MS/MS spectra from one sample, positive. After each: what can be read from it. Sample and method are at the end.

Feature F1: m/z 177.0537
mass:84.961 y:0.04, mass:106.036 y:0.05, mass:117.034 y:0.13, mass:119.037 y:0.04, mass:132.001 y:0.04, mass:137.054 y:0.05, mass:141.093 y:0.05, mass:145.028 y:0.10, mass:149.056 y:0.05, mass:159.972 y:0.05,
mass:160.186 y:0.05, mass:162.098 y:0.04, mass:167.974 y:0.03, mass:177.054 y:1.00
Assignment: The ion is C10H9O3+. This scan alone may not settle the call. Elutes at 1.4 min.

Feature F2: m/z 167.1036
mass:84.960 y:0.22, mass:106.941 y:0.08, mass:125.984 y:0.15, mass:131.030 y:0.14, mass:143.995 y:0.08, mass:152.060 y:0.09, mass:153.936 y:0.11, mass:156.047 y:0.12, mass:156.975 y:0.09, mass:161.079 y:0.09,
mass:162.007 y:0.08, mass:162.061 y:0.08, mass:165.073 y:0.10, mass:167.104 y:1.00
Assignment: Ion formula probably C6H11N6+. This scan alone may not settle the call. Elutes at 2.0 min.

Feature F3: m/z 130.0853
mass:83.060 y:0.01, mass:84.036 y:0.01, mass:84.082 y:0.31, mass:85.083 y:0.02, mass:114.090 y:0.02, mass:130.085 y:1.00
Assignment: Ion C6H12NO2+, likely [M+H]+ of C6H11NO2; structure open. Likely class: Carboxylic acids and derivatives. This scan alone may not settle the call. Elutes at 0.3 min.
Ranked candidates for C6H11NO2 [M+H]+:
Pipecolic acid, O=C(O)C1CCCCN1 (14%)
N-Methyl-L-proline, CN1CCCC1C(=O)O (4%)
cycloleucine, NC1(C(=O)O)CCCC1 (4%)
something else (78%)

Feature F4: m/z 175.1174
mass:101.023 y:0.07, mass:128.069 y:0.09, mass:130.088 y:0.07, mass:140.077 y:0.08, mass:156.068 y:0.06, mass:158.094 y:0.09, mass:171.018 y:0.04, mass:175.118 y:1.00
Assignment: Ion formula probably C6H15N4O2+. This scan alone may not settle the call. Elutes at 0.3 min.

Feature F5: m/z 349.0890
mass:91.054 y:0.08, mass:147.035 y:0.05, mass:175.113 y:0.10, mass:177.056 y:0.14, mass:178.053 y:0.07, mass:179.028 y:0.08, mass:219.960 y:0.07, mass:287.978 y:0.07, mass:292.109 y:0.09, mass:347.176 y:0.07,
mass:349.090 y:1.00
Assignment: The ion is C15H18NaO8+. This ion alone may not settle the call. Elutes at 1.5 min.

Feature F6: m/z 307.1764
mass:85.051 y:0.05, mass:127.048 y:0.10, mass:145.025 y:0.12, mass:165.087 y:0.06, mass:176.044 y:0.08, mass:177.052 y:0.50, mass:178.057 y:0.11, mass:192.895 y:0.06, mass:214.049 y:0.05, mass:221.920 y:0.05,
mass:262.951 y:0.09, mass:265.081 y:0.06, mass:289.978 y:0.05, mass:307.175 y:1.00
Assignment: Tentatively Feruloyl agmatine, COc1cc(C=CC(=O)NCCCCNC(=N)N)ccc1O or a related isomer (C15H22N4O3, [M+H]+). This scan alone may not settle the call. Elutes at 1.7 min.
Ranked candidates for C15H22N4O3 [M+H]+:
Feruloyl agmatine, COc1cc(C=CC(=O)NCCCCNC(=N)N)ccc1O (38%)
COc1cc(C=CC(=O)NC(N)=NCCCCN)ccc1O (4%)
something else (58%)

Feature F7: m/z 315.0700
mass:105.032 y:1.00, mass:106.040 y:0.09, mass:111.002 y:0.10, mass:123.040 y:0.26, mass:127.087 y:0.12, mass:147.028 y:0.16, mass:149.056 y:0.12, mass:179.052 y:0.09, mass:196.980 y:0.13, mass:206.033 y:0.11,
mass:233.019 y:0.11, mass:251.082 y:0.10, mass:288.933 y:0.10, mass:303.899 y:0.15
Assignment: Tentatively 2-benzoyloxy-3,4,5-trihydroxyhexanedioic acid, O=C(OC(C(=O)O)C(O)C(O)C(O)C(=O)O)c1ccccc1 (C13H14O9, [M+H]+). This scan alone may not settle the call. Elutes at 1.2 min.
Ranked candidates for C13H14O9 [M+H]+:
2-benzoyloxy-3,4,5-trihydroxyhexanedioic acid, O=C(OC(C(=O)O)C(O)C(O)C(O)C(=O)O)c1ccccc1 (59%)
something else (41%)

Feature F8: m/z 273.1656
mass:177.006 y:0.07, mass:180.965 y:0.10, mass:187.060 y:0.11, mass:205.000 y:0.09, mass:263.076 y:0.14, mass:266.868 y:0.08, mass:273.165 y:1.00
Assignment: Ion formula probably C12H26NaO5+. This ion alone may not settle the call. Elutes at 2.3 min.

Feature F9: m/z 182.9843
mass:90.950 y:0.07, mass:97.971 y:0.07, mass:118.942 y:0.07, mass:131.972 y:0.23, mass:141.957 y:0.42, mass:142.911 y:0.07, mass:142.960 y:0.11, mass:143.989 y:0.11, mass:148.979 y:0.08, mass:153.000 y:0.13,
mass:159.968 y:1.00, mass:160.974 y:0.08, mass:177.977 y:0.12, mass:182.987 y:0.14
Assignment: Reads as inorganic or metal-containing ion. Elutes at 0.4 min.

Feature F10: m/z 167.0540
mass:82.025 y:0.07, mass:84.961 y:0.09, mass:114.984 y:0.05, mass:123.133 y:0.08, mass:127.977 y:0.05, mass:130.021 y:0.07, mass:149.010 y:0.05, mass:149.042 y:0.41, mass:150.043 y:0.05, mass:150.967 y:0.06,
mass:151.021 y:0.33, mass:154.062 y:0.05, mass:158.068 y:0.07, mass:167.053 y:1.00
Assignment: Ion formula probably C5H11O6+. This scan alone may not settle the call. Elutes at 2.4 min.

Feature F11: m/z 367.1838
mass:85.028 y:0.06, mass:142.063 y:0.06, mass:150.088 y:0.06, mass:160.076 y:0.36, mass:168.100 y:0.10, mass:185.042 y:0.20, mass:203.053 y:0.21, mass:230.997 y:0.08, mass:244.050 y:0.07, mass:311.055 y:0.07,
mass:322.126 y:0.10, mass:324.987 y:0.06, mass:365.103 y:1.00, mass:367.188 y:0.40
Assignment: Ion C18H27N2O6+, likely [M+H]+ of C18H26N2O6; structure open. Much of the strong signal is not assigned to this ion. Elutes at 0.3 min.

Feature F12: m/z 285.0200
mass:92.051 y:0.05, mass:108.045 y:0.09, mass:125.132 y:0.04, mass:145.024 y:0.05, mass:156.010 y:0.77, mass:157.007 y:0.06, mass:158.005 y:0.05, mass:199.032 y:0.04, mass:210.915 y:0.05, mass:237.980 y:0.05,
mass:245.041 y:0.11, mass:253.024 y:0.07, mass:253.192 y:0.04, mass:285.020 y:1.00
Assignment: Tentatively Sulfaclozine, Nc1ccc(S(=O)(=O)Nc2cncc(Cl)n2)cc1 (C10H9ClN4O2S, [M+H]+). Likely class: Benzene and substituted derivatives. Elutes at 2.3 min.
Ranked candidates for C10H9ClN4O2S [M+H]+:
Sulfaclozine, Nc1ccc(S(=O)(=O)Nc2cncc(Cl)n2)cc1 (58%)
Sulfachloropyridazine, Nc1ccc(S(=O)(=O)Nc2ccc(Cl)nn2)cc1 (35%)
something else (7%)

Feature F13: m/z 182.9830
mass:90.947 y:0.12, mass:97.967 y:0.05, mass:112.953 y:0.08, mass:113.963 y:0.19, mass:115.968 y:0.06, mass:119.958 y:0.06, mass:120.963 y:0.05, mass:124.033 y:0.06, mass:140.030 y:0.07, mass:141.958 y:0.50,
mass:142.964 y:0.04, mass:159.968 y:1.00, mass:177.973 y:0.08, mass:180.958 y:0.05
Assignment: Reads as inorganic or metal-containing ion. Elutes at 0.9 min.

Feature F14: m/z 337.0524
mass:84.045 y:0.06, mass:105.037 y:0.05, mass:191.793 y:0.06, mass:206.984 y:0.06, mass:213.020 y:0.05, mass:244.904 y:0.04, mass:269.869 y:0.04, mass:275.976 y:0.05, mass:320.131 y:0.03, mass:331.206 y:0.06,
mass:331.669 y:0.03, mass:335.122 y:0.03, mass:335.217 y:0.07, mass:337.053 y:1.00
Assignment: The ion is C13H14NaO9+. This ion alone may not settle the call. Elutes at 1.2 min.

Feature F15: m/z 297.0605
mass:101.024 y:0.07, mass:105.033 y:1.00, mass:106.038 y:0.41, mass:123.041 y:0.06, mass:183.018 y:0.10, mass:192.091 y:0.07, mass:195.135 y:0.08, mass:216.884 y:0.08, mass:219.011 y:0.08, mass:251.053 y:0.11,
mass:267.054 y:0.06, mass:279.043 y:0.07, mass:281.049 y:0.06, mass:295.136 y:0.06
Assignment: Ion C13H13O8+, likely [M+H]+ of C13H12O8; structure open. This scan alone may not settle the call. Elutes at 1.4 min.
Ranked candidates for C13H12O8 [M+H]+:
2-(2-benzoyloxy-2-oxoethyl)-2-hydroxybutanedioic acid, O=C(O)CC(O)(CC(=O)OC(=O)c1ccccc1)C(=O)O (8%)
2-benzoyloxypropane-1,2,3-tricarboxylic acid, O=C(O)CC(CC(=O)O)(OC(=O)c1ccccc1)C(=O)O (5%)
something else (87%)

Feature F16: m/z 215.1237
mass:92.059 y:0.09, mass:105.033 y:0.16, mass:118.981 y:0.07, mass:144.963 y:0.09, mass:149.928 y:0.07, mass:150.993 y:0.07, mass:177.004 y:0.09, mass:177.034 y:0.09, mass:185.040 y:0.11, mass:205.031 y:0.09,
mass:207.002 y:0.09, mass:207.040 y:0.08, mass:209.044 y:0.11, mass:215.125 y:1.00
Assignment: The ion is C9H20NaO4+. This ion alone may not settle the call. Elutes at 1.7 min.

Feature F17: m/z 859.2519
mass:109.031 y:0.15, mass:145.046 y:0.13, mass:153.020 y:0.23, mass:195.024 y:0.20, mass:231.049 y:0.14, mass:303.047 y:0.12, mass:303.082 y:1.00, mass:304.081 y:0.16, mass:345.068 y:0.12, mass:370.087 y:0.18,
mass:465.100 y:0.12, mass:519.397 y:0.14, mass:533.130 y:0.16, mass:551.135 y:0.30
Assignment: Ion C37H47O23+, likely [M+H]+ of C37H46O23; structure open. This scan alone may not settle the call. Elutes at 2.5 min.

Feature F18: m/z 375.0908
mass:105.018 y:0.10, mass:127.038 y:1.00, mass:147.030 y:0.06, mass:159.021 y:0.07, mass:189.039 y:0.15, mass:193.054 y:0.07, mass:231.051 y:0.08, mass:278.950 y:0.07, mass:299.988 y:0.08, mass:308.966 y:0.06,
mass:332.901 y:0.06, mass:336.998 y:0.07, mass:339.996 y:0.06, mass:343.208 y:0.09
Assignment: Ion C15H19O11+, likely [M+H]+ of C15H18O11; structure open. Elutes at 1.1 min.

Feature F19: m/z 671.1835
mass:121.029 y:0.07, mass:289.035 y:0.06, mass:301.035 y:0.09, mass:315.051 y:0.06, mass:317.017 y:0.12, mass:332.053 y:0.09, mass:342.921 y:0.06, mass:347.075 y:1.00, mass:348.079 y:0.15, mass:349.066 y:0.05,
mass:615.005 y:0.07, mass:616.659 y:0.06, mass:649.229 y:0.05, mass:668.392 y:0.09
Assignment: Ion C29H35O18+, likely [M+H]+ of C29H34O18; structure open. Likely class: Flavonoids. Elutes at 2.2 min.
Ranked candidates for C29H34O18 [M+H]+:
COc1cc(-c2oc3cc(O)c(OC)c(O)c3c(=O)c2OC2OC(COC3OC(CO)C(O)C(O)C3O)C(O)C(O)C2O)ccc1O (8%)
Limocitrin 3-O-sophoroside, COc1cc(-c2oc3c(OC)c(O)cc(O)c3c(=O)c2OC2OC(CO)C(O)C(O)C2OC2OC(CO)C(O)C(O)C2O)ccc1O (3%)
COc1cc(-c2oc3c(OC)c(O)cc(O)c3c(=O)c2OC2OC(COC3OC(CO)C(O)C(O)C3O)C(O)C(O)C2O)ccc1O (in silico) (3%)
something else (86%)

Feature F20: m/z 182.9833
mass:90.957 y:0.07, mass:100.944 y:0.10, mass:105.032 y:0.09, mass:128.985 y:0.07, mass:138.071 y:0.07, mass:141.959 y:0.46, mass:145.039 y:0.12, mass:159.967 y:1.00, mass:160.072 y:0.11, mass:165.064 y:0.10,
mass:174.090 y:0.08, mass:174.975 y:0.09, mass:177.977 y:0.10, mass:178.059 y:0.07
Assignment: Reads as inorganic or metal-containing ion. This scan alone may not settle the call. Elutes at 2.1 min.

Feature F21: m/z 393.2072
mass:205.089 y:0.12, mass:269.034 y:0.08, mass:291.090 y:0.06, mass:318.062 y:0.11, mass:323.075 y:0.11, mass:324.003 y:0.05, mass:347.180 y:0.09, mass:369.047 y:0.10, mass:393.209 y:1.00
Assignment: The ion is C16H34NaO9+. This ion alone may not settle the call. Elutes at 1.8 min.

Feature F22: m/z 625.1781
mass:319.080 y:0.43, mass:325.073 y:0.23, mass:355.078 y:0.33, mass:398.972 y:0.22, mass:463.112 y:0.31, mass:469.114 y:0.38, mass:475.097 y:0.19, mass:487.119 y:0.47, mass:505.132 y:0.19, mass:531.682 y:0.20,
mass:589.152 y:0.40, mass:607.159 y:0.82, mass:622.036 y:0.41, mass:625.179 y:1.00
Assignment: Assigned ions: 607.159 C28H31O15+, 589.152 C28H29O14+, 487.119 C24H23O11+, 319.080 C16H15O7+. Ion formula probably C28H33O16+. Elutes at 1.9 min.

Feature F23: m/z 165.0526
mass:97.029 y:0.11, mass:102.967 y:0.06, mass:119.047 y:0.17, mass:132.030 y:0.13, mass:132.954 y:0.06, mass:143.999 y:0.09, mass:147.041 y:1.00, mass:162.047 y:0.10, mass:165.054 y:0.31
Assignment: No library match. Formula candidates: C7H10NaO3+ 0.08. Neutral losses: H2O to 147.041, CH2O2 to 119.047. Elutes at 1.5 min.

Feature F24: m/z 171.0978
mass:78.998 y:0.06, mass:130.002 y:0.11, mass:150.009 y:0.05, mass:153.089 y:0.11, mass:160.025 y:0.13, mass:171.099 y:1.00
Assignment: Ion formula probably C7H16NaO3+. This ion alone may not settle the call. Elutes at 1.7 min.

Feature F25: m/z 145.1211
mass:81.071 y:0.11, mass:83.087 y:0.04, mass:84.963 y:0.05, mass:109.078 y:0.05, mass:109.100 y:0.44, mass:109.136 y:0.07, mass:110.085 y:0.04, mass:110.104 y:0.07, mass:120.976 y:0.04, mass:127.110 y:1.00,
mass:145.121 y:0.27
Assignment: Ion C8H17O2+, likely [M+H]+ of C8H16O2; structure open. This scan alone may not settle the call. Elutes at 2.0 min.

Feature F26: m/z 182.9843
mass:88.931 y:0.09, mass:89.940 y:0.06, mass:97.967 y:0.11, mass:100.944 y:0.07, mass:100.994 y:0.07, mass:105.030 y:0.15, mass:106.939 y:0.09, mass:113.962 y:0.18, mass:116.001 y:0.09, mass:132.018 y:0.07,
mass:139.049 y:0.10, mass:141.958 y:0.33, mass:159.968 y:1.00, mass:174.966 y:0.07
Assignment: Reads as inorganic or metal-containing ion. Elutes at 1.4 min.

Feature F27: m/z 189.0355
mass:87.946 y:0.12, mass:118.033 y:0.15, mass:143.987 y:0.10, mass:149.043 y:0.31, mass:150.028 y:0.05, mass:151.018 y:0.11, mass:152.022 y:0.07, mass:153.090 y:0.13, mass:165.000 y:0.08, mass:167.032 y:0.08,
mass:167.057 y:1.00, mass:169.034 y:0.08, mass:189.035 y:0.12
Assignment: Reads as siloxane background ion. Elutes at 2.4 min.

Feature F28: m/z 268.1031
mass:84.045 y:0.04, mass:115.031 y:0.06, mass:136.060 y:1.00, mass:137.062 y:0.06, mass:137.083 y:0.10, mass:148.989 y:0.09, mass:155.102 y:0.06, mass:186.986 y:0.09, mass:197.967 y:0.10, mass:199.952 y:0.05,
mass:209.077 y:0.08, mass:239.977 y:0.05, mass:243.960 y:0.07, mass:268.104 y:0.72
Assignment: Tentatively Adenosine, Nc1ncnc2c1ncn2C1OC(CO)C(O)C1O or a related isomer (C10H13N5O4, [M+H]+). This scan alone may not settle the call. Elutes at 0.5 min.
Ranked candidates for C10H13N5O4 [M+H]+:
Adenosine, Nc1ncnc2c1ncn2C1OC(CO)C(O)C1O (30%)
4-(6-aminopurin-9-yl)-2-(hydroxymethyl)oxolane-3,4-diol, Nc1ncnc2c1ncn2C1(O)COC(CO)C1O (3%)
something else (67%)

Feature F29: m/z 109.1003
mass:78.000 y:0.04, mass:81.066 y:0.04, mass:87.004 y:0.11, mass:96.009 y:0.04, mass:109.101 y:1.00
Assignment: Ion formula probably C8H13+. This scan alone may not settle the call. Elutes at 2.2 min.

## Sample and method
Source: Citrus sinensis
MS platform: maXis 4G
Material: leaf
Extract: ethanol (100%)
Data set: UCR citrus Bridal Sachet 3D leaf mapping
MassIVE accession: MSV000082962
